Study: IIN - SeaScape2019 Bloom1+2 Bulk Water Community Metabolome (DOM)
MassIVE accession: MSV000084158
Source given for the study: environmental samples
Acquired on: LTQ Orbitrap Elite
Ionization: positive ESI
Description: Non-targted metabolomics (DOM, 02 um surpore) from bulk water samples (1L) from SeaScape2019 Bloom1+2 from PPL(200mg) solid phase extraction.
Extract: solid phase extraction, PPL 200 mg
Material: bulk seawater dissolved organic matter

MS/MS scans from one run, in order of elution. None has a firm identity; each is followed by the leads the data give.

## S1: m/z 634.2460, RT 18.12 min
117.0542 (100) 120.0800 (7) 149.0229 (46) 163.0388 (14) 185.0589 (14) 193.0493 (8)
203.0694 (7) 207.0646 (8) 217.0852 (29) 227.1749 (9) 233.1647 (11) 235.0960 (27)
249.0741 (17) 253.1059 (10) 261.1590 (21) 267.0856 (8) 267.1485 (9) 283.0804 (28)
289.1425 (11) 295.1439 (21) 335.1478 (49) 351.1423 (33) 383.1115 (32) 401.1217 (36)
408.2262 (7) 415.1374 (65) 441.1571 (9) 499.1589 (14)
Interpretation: Ion C31H40NO13+, likely [M+NH4]+ of C31H36O13; structure open.
Peaks:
- 117.0542 C5H9O3+
- 149.0229 C8H5O3+
- 163.0388 C9H7O3+
- 185.0589 C12H9O2+
- 193.0493 C10H9O4+
- 203.0694 C12H11O3+
- 207.0646 C11H11O4+
- 217.0852 C13H13O3+
- 235.0960 C13H15O4+
- 249.0741 C13H13O5+
- 253.1059 C13H17O5+
- 267.0856 C13H15O6+
- 283.0804 C13H15O7+
- 289.1425 C17H21O4+
- 335.1478 C18H23O6+
- 351.1423 C18H23O7+
- 383.1115 C21H19O7+
- 401.1217 C21H21O8+
- 415.1374 C22H23O8+
- 499.1589 C26H27O10+

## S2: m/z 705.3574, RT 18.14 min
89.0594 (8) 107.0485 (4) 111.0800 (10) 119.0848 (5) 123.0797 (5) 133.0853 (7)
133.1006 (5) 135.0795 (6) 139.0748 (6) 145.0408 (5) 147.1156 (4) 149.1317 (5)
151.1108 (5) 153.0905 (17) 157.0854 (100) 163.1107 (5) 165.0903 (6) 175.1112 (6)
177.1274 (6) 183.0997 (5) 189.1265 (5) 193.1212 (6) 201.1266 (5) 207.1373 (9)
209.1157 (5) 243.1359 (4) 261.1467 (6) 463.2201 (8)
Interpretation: Fragments with one fitting formula: 163.1107 C11H15O+, 157.0854 C8H13O3+, 149.1317 C11H17+, 135.0795 C9H11O+, 133.1006 C10H13+, 133.0853 C6H13O3+, 119.0848 C9H11+, 111.0800 C7H11O+, 89.0594 C4H9O2+. Formula: undetermined. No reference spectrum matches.

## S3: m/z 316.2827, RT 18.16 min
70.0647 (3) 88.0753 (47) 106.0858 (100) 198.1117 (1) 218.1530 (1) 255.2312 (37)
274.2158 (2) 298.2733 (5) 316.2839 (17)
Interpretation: Likely N,N-bis(2-hydroxyethyl)tetradecanamide, CCCCCCCCCCCCCC(=O)N(CCO)CCO or a close isomer (C18H37NO3, [M+H]+). Likely class: Fatty Acyls.
Peaks:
- 88.0753 C4H10NO+
- 106.0858 C4H12NO2+
- 255.2312 C16H31O2+
- 298.2733 C18H36NO2+
- 316.2839 C18H38NO3+ precursor
Possible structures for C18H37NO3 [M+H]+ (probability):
- N,N-bis(2-hydroxyethyl)tetradecanamide, CCCCCCCCCCCCCC(=O)N(CCO)CCO: 0.73
- not listed: 0.27

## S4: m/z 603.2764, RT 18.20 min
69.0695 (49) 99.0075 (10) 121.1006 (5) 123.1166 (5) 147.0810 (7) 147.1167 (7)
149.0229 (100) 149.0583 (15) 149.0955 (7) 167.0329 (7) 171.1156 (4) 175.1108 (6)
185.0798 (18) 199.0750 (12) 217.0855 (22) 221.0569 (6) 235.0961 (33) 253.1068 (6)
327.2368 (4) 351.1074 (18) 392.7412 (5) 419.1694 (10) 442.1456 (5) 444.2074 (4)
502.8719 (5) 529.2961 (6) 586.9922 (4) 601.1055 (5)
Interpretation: Best ion formula, uncertain: C32H43O11+.
Peaks:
- 69.0695 C5H9+
- 99.0075 C4H3O3+
- 121.1006 C9H13+
- 123.1166 C9H15+
- 147.1167 C11H15+
- 149.0229 C8H5O3+
- 149.0583 C9H9O2+
- 149.0955 C10H13O+
- 167.0329 C8H7O4+
- 171.1156 C13H15+
- 175.1108 C12H15O+
- 185.0798 C9H13O4+
- 199.0750 C13H11O2+
- 217.0855 C13H13O3+
- 235.0961 C13H15O4+
- 253.1068 C13H17O5+
- 351.1074 C17H19O8+
- 419.1694 C22H27O8+

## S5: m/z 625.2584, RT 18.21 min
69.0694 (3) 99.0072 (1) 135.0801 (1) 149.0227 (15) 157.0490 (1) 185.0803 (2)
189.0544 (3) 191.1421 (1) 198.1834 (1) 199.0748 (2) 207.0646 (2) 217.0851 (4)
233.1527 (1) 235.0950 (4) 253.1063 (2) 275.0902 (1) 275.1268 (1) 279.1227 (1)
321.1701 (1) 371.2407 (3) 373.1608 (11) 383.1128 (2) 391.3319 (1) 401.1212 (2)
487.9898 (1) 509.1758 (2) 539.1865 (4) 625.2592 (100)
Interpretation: Ion C32H42NaO11+, likely [M+Na]+ of C32H42O11; structure open.
Peaks:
- 69.0694 C5H9+
- 99.0072 C4H3O3+
- 135.0801 C9H11O+
- 149.0227 C8H5O3+
- 157.0490 C7H9O4+
- 185.0803 C9H13O4+
- 189.0544 C11H9O3+
- 191.1421 C13H19O+
- 199.0748 C13H11O2+
- 207.0646 C11H11O4+
- 217.0851 C13H13O3+
- 233.1527 C15H21O2+
- 235.0950 C13H15O4+
- 253.1063 C13H17O5+
- 275.0902 C15H15O5+
- 275.1268 C16H19O4+
- 279.1227 C15H19O5+
- 371.2407 C20H35O6+
- 373.1608 C19H26NaO6+
- 401.1212 C21H21O8+
- 509.1758 C26H30NaO9+
- 539.1865 C27H32NaO10+
- 625.2592 C32H42NaO11+ precursor

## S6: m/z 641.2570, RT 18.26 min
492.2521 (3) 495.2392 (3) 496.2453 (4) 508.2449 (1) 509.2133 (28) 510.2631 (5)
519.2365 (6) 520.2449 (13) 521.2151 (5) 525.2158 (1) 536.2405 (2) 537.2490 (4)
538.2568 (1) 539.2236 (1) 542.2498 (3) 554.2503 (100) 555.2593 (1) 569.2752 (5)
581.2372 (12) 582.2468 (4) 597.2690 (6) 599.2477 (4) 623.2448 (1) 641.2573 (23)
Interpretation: Mass differences fit C2H4O2 to 581.2372. Formula candidates: C35H37N4O8+, score 0.32. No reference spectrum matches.

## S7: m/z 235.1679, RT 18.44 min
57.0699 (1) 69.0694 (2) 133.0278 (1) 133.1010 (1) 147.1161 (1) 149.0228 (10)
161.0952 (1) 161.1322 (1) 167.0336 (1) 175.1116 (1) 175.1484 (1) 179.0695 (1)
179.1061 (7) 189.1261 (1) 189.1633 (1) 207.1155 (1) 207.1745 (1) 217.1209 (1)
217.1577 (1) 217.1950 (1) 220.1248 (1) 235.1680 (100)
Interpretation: Ion C15H23O2+, likely [M+H]+ of C15H22O2; structure open.

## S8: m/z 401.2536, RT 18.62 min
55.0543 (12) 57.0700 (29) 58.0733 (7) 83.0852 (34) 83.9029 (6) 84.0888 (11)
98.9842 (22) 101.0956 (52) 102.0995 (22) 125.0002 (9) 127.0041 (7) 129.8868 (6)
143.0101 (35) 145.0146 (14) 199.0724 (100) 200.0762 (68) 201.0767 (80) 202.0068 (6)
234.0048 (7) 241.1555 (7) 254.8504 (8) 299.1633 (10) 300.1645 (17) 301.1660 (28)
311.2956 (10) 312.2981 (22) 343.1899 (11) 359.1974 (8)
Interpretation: Fragments with one fitting formula: 101.0956 C6H13O+, 83.0852 C6H11+, 57.0700 C4H9+, 55.0543 C4H7+. Formula: undetermined. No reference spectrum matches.

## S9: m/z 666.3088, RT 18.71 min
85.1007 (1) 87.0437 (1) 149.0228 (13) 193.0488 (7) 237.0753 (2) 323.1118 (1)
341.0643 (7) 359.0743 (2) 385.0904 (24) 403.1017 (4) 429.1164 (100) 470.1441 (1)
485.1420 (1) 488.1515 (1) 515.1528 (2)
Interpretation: Ion formula C33H48NO13+; adduct and structure open. Another ion of the same compound would help confirm this. Much of the strong signal is not assigned to this ion.

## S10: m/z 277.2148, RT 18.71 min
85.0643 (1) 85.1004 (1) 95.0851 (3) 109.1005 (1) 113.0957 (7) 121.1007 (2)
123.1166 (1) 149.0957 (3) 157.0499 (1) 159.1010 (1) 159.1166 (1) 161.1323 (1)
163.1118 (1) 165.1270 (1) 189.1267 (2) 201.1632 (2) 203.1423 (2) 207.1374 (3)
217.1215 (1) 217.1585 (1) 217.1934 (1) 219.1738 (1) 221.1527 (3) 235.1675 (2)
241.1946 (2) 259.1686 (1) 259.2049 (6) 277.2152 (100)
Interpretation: Ion formula C18H29O2+; adduct and structure open. A better scan would help confirm this.
Peaks:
- 85.0643 C5H9O+
- 85.1004 C6H13+
- 95.0851 C7H11+
- 109.1005 C8H13+
- 113.0957 C7H13O+
- 121.1007 C9H13+
- 123.1166 C9H15+
- 149.0957 C10H13O+
- 159.1166 C12H15+
- 161.1323 C12H17+
- 163.1118 C11H15O+
- 165.1270 C11H17O+
- 189.1267 C13H17O+
- 201.1632 C15H21+
- 203.1423 C14H19O+
- 207.1374 C13H19O2+
- 217.1585 C15H21O+
- 219.1738 C15H23O+
- 221.1527 C14H21O2+
- 235.1675 C15H23O2+
- 241.1946 C18H25+
- 259.2049 C18H27O+
- 277.2152 C18H29O2+ precursor

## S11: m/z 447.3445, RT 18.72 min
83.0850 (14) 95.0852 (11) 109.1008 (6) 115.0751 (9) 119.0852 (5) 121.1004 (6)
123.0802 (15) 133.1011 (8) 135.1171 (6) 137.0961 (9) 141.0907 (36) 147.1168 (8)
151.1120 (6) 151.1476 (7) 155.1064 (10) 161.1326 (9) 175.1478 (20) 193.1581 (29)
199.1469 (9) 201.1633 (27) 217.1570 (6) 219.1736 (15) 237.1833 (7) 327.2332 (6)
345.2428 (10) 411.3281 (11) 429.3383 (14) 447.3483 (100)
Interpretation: Formula candidates: C28H47O4+, score 0.81. If C28H47O4+: fragments: 237.1833 C15H25O2+, 219.1736 C15H23O+, 217.1570 C15H21O+, 201.1633 C15H21+, 199.1469 C15H19+, 193.1581 C13H21O+, 175.1478 C13H19+, 161.1326 C12H17+, 155.1064 C9H15O2+, 151.1476 C11H19+, 151.1120 C10H15O+, 147.1168 C11H15+, 141.0907 C8H13O2+, 137.0961 C9H13O+, 135.1171 C10H15+, 133.1011 C10H13+, 123.0802 C8H11O+, 121.1004 C9H13+, 119.0852 C9H11+, 115.0751 C6H11O2+, 109.1008 C8H13+, 95.0852 C7H11+, 83.0850 C6H11+. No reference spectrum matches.

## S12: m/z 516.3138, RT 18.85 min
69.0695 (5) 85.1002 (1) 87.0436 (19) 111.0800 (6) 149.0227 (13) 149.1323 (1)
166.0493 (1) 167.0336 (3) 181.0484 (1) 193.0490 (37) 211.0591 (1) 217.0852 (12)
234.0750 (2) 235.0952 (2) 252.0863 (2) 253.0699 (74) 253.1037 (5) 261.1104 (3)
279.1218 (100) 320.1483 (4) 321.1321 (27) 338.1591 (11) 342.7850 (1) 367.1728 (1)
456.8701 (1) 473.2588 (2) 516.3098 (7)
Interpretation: Best ion formula, uncertain: C26H46NO9+.
Peaks:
- 69.0695 C5H9+
- 87.0436 C4H7O2+
- 111.0800 C7H11O+
- 149.0227 C8H5O3+
- 193.0490 C10H9O4+
- 217.0852 C13H13O3+
- 253.0699 C12H13O6+
- 279.1218 C15H19O5+
- 516.3098 C26H46NO9+ precursor

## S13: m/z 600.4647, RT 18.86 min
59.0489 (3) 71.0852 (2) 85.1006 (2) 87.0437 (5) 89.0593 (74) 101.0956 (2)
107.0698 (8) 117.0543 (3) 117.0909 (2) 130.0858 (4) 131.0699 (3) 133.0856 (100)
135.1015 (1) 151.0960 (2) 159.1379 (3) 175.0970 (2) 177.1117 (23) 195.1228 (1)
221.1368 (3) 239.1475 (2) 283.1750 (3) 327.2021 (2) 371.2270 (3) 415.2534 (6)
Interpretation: Likely Polidocanol, CCCCCCCCCCCCOCCOCCOCCOCCOCCOCCOCCOCCOCCO or a close isomer (C30H62O10, [M+NH4]+). Likely class: Organooxygen compounds.
Peaks:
- 87.0437 C4H7O2+
- 89.0593 C4H9O2+
- 107.0698 C4H11O3+
- 133.0856 C6H13O3+
- 177.1117 C8H17O4+
- 415.2534 C18H39O10+
Possible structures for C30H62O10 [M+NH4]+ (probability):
- Polidocanol, CCCCCCCCCCCCOCCOCCOCCOCCOCCOCCOCCOCCOCCO: 0.86
- not listed: 0.14

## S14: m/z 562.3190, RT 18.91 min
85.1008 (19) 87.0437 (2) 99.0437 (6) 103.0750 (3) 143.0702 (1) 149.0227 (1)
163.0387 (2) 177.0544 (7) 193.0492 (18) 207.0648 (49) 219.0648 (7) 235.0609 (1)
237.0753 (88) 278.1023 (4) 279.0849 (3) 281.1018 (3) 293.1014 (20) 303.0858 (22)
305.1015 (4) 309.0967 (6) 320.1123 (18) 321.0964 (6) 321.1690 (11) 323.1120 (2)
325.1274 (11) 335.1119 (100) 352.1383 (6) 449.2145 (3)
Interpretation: Fragments with one fitting formula: 99.0437 C5H7O2+, 85.1008 C6H13+. Formula: undetermined. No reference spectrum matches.

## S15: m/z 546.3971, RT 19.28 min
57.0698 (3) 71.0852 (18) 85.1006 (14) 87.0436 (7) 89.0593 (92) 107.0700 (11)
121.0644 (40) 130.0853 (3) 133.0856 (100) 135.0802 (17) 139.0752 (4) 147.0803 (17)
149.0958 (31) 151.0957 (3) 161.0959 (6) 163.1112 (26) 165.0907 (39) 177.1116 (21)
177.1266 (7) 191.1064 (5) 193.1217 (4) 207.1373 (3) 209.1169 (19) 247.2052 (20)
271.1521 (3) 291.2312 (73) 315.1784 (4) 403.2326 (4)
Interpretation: Tentatively CCCCCCCCCc1ccc(OCCOCCOCCOCCOCCOCCOCCO)cc1 or a related isomer (C29H52O8, [M+NH4]+). Likely class: Benzene and substituted derivatives.
Peaks:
- 71.0852 C5H11+
- 85.1006 C6H13+
- 87.0436 C4H7O2+
- 107.0700 C4H11O3+
- 121.0644 C8H9O+
- 135.0802 C9H11O+
- 147.0803 C10H11O+
- 149.0958 C10H13O+
- 161.0959 C11H13O+
- 163.1112 C11H15O+
- 165.0907 C10H13O2+
- 177.1266 C12H17O+
- 191.1064 C12H15O2+
- 209.1169 C12H17O3+
- 247.2052 C17H27O+
- 291.2312 C19H31O2+
- 315.1784 C16H27O6+
- 403.2326 C20H35O8+
Possible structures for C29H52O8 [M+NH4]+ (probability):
- CCCCCCCCCc1ccc(OCCOCCOCCOCCOCCOCCOCCO)cc1: 0.21
- CCCCCCC(C)(C)c1ccc(OCCOCCOCCOCCOCCOCCOCCO)cc1: 0.18
- not listed: 0.61

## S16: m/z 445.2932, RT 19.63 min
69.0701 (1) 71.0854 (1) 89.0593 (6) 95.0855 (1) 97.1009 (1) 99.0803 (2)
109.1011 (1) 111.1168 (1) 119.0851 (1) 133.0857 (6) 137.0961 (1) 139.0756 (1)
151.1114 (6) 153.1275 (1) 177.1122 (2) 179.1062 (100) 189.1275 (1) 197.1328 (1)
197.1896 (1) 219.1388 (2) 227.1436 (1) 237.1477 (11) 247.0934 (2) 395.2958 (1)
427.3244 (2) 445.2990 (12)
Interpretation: Formula candidates: C27H41O5+, score 0.68. If C27H41O5+: assigned ions: 237.1477 C14H21O3+, 179.1062 C11H15O2+, 151.1114 C10H15O+. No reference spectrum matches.

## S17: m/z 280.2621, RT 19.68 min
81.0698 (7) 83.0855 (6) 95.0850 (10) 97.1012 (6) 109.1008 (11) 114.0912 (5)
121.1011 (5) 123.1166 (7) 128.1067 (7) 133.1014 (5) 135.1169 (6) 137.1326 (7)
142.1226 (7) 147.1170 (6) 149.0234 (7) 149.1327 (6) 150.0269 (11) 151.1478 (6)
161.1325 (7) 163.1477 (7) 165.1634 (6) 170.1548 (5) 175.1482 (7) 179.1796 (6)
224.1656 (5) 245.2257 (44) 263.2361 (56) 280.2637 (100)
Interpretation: Likely the lipid FA 18:2 amide (C18H33NO, [M+H]+).
Peaks:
- 81.0698 C6H9+
- 83.0855 C6H11+
- 95.0850 C7H11+
- 97.1012 C7H13+
- 109.1008 C8H13+
- 114.0912 C6H12NO+
- 121.1011 C9H13+
- 123.1166 C9H15+
- 128.1067 C7H14NO+
- 133.1014 C10H13+
- 135.1169 C10H15+
- 137.1326 C10H17+
- 142.1226 C8H16NO+
- 147.1170 C11H15+
- 149.1327 C11H17+
- 151.1478 C11H19+
- 163.1477 C12H19+
- 165.1634 C12H21+
- 179.1796 C13H23+
- 245.2257 C18H29+
- 263.2361 C18H31O+
- 280.2637 C18H34NO+ precursor

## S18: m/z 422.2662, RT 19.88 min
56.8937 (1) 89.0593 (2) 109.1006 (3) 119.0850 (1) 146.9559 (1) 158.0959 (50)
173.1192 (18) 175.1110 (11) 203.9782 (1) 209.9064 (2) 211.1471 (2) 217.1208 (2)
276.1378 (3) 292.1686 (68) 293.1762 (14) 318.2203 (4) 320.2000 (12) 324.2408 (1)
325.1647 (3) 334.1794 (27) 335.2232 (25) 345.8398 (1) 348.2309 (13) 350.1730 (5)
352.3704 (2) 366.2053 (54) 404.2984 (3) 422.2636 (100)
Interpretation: Mass differences fit C4H8 to 366.2053. Formula candidates: C27H36NO3+, score 0.81. The first would be C27H35NO3 as [M+H]+. If C27H36NO3+: fragment formulas: 366.2053 C23H28NO3+, 350.1730 C22H24NO3+, 348.2309 C24H30NO+, 334.1794 C22H24NO2+, 320.2000 C22H26NO+, 318.2203 C23H28N+, 292.1686 C20H22NO+, 276.1378 C19H18NO+, 175.1110 C12H15O+, 158.0959 C11H12N+, 109.1006 C8H13+. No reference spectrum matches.

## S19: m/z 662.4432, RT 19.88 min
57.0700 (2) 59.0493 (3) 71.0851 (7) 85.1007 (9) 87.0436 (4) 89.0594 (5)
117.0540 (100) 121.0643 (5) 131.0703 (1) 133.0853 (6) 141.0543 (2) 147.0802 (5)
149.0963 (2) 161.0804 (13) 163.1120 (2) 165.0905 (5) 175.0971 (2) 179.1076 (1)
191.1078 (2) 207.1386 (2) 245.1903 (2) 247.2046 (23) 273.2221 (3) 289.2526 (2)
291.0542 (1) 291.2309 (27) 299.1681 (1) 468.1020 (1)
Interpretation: Tentatively CCCCCCCCCc1ccc(OCCOCCOCCOCCOCCOCCOCCOCCOCC(=O)OC)cc1 or a related isomer (C34H60O11, [M+NH4]+).
Peaks:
- 71.0851 C5H11+
- 85.1007 C6H13+
- 89.0594 C4H9O2+
- 117.0540 C5H9O3+
- 121.0643 C8H9O+
- 133.0853 C6H13O3+
- 147.0802 C10H11O+
- 161.0804 C7H13O4+
- 165.0905 C10H13O2+
- 247.2046 C17H27O+
- 291.2309 C19H31O2+
Possible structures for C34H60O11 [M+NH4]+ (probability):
- CCCCCCCCCc1ccc(OCCOCCOCCOCCOCCOCCOCCOCCOCC(=O)OC)cc1: 0.40
- CCCCCCCCCc1ccc(OCCOCCOCCOCCOCCOCCOCCOCCOCCC(=O)O)cc1: 0.05
- CCC(C)(C)CC(C)(C)c1ccc(OCCOCCOCCOCCOCCOCCOCCOCCOCC(=O)OC)cc1 (in silico): 0.03
- not listed: 0.52
